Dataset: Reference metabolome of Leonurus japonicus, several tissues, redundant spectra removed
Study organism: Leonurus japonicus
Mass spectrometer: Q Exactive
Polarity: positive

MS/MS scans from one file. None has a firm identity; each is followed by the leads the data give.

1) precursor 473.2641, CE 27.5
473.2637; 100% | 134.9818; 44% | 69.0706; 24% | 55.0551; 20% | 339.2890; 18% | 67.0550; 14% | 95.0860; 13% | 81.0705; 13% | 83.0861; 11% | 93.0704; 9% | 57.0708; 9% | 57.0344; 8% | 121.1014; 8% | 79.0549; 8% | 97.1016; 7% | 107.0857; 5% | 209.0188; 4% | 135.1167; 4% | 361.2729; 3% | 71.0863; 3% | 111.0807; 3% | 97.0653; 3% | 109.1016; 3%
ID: [M+Na]+ of C22H43O7P; a weak lead is CCCCCCCCC=CCCCCCCCC(=O)OCC(O)COP(=O)(O)OC or something close to it. Class: Glycerophospholipids.
Candidates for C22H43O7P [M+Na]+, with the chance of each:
  CCCCCCCCC=CCCCCCCCC(=O)OCC(O)COP(=O)(O)OC 0.36
  CCCCCCCCC=CCCCCCCCC(=O)OC(CO)COP(=O)(O)OC 0.16
  none of these 0.48

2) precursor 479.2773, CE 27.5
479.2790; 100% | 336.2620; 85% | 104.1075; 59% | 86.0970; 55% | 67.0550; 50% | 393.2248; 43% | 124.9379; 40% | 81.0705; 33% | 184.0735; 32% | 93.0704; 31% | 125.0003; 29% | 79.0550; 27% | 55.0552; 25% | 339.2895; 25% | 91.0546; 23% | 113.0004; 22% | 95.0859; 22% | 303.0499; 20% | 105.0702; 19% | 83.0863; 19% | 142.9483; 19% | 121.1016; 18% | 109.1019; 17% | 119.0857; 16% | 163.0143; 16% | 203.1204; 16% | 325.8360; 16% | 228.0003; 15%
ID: By mass alone: 104.1075 C5H14NO+, 86.0970 C5H12N+, 81.0705 C6H9+. Possible markers: 104.1075 (choline). Formula: undetermined. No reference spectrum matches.

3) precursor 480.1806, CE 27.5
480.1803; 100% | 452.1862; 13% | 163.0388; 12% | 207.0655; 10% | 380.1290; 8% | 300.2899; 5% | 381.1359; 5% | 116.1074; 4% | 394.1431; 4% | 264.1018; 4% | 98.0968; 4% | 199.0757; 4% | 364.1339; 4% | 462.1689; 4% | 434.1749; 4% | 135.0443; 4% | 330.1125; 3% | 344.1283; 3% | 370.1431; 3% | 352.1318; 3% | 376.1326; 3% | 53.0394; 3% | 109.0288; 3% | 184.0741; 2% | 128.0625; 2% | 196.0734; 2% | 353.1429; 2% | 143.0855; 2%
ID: Neutral losses: CO to 452.1862, CH2O2 to 434.1749. By mass alone: 116.1074 C6H14NO+, 109.0288 C6H5O2+, 98.0968 C6H12N+. Candidate ion formulas, none certain: C30H26NO5+ 0.88; C22H30N3O7S+ 0.11. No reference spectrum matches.

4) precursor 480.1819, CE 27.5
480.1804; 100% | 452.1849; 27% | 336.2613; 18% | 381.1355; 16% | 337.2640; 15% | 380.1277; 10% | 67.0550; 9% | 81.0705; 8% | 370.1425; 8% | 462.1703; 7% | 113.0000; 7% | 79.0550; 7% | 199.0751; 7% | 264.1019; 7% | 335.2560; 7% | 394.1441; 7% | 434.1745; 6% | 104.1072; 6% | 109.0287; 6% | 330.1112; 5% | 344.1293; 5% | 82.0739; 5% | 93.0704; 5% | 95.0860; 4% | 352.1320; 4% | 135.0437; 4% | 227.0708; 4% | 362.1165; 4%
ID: By mass alone: 109.0287 C6H5O2+, 104.1072 C5H14NO+, 81.0705 C6H9+. Possible markers: 104.1072 (choline). Formula: undetermined. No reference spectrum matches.

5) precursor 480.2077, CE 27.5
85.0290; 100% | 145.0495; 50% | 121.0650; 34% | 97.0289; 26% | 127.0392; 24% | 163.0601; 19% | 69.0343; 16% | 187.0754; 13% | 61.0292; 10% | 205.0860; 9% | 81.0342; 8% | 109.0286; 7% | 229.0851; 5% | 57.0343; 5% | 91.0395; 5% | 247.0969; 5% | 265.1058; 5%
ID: [M+NH4]+ of C20H30O12; a weak lead is OCC1OC(OCCc2ccc(OC3OC(CO)C(O)C(O)C3O)cc2)C(O)C(O)C1O or something close to it.

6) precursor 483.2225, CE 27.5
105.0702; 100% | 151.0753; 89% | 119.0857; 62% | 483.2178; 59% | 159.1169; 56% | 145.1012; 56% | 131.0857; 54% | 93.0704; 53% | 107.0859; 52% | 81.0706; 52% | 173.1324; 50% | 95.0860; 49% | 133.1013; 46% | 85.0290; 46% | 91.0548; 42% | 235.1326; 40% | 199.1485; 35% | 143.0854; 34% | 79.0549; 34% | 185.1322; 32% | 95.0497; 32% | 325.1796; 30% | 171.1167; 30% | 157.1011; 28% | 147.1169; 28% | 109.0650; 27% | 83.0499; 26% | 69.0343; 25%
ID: Neutral losses: C12H20O10 to 159.1169. By mass alone: 159.1169 C12H15+, 119.0857 C9H11+, 105.0702 C8H9+. Candidate ion formulas, none certain: C24H35O10+ 0.86. Top candidate: [M+H]+ of C24H34O10. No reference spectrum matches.

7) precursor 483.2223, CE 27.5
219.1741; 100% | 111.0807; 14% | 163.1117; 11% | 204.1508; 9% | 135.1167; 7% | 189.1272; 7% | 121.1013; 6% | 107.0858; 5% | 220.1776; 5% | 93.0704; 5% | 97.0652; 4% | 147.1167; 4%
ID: By mass alone: 163.1117 C11H15O+, 135.1167 C10H15+, 111.0807 C7H11O+. Candidate ion formulas, none certain: C24H35O10+ 0.89. Top candidate: [M+H]+ of C24H34O10. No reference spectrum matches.

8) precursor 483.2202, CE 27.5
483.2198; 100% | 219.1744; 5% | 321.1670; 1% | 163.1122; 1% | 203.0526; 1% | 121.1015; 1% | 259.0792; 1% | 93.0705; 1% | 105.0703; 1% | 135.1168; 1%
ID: Neutral losses: C6H10O5 to 321.1670. By mass alone: 163.1122 C11H15O+, 121.1015 C9H13+, 93.0705 C7H9+. Candidate ion formulas, none certain: C22H36NaO10+ 0.64. Top candidate: [M+Na]+ of C22H36O10. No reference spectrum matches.

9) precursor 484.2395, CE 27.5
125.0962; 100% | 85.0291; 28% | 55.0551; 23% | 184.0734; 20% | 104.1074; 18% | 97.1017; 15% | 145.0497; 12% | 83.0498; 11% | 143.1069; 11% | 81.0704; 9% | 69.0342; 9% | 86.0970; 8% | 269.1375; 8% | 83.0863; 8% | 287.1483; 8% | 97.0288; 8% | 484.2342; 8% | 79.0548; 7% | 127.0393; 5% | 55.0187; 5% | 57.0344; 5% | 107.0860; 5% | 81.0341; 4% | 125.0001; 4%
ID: C20H38NO12+; most likely C20H34O12 as [M+NH4]+. No structure assigned.

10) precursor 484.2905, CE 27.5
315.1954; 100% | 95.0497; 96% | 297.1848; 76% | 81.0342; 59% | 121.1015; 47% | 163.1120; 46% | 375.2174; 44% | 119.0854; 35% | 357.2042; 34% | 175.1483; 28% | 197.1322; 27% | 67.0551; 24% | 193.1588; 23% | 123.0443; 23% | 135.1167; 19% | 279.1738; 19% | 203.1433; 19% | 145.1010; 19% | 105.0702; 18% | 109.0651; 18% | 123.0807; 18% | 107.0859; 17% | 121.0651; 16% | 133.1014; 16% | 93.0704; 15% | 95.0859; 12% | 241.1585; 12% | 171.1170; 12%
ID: Fragments: 121.1015 C9H13+, 95.0497 C6H7O+, 81.0342 C5H5O+. Best ion formula, uncertain: C25H42NO8+.

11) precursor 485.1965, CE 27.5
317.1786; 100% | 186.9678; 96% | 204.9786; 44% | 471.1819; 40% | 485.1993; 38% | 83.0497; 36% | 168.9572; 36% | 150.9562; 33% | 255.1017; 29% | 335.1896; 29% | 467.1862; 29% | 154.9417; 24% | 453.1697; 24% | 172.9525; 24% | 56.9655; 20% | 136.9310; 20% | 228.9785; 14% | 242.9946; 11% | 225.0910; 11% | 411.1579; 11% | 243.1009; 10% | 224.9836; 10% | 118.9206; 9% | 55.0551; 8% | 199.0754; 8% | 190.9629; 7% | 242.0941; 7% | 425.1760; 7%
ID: Neutral losses: H2O to 467.1862, CH4O to 453.1697. By mass alone: 83.0497 C5H7O+. Formula: undetermined. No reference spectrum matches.

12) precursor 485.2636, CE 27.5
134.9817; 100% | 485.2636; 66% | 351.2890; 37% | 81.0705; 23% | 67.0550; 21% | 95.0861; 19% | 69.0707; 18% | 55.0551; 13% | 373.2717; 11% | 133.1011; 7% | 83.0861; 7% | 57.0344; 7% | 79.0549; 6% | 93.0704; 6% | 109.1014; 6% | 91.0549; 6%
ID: By mass alone: 133.1011 C10H13+, 95.0861 C7H11+, 81.0705 C6H9+. Candidate ion formulas, none certain: C23H43NaO7P+ 0.47. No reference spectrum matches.

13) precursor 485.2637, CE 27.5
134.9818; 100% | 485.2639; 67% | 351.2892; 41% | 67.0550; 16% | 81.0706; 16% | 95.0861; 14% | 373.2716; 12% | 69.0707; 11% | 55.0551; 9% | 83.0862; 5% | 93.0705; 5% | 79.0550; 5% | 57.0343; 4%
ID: By mass alone: 95.0861 C7H11+. Candidate ion formulas, none certain: C23H43NaO7P+ 0.22. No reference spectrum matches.

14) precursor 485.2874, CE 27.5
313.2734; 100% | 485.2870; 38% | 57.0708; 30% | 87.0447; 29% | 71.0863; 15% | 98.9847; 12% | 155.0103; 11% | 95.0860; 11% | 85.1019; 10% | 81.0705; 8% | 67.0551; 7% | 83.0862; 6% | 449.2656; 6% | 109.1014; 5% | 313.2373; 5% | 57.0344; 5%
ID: Fragments: 313.2734 C19H37O3+, 57.0708 C4H9+. Tentatively the lipid LPG 16:0 (C22H45O9P, [M+H]+).

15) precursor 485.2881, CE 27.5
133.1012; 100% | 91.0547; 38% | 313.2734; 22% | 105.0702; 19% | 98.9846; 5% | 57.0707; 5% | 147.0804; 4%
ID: Assigned ions: 147.0804 C10H11O+, 133.1012 C10H13+, 105.0702 C8H9+, 91.0547 C7H7+, 57.0707 C4H9+. [M+H]+ of C29H40O6, probably CCCc1ccc(C2OC(C(O)CO)C3OC(c4ccc(CCC)cc4)OC(CCC)C3O2)cc1. Class: Benzene and substituted derivatives.
Candidates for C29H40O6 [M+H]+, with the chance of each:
  CCCc1ccc(C2OC(C(O)CO)C3OC(c4ccc(CCC)cc4)OC(CCC)C3O2)cc1 0.85
  none of these 0.15

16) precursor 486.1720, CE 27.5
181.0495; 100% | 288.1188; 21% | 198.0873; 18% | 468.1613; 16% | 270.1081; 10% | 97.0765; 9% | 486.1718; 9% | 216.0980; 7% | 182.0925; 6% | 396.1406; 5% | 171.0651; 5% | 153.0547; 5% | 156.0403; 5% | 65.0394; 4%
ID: Neutral losses: H2O to 468.1613. By mass alone: 97.0765 C5H9N2+. Candidate ion formulas, none certain: C20H28N3O11+ 0.85. Top candidate: [M+H]+ of C20H27N3O11. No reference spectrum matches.

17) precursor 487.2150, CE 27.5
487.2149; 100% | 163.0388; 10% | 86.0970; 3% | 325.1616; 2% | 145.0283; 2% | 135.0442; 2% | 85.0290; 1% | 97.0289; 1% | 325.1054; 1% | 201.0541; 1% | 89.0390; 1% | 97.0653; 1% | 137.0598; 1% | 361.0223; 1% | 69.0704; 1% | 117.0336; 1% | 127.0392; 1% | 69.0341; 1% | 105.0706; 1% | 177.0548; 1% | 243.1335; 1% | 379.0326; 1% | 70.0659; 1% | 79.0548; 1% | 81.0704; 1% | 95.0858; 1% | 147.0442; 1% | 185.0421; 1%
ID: Neutral losses: C6H10O5 to 325.1616. By mass alone: 97.0289 C5H5O2+, 86.0970 C5H12N+, 85.0290 C4H5O2+. Possible markers: 86.0970 (leucine or isoleucine immonium). Formula: undetermined. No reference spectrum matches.

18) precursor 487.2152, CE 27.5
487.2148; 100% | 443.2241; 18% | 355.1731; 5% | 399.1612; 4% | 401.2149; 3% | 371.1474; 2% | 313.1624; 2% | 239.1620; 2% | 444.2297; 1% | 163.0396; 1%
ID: Neutral losses: C3H2O3 to 401.2149, C5H8O4 to 355.1731. Fragments: 401.2149 C18H34NaO8+, 355.1731 C16H28NaO7+, 313.1624 C14H26NaO6+, 239.1620 C12H24NaO3+. C21H36NaO11+; most likely C21H36O11 as [M+Na]+. No structure assigned.

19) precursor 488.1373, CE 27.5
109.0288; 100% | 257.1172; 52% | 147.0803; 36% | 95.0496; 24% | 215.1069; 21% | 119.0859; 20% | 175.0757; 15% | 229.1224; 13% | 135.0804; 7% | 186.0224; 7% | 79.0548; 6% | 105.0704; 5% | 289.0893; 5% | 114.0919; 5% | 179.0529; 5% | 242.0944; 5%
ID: Candidate ion formulas, none certain: C24H26NO8S+ 0.85. Assuming C24H26NO8S+: main product ions: 257.1172 C16H17O3+, 215.1069 C14H15O2+, 147.0803 C10H11O+, 119.0859 C9H11+, 109.0288 C6H5O2+, 95.0496 C6H7O+. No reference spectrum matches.
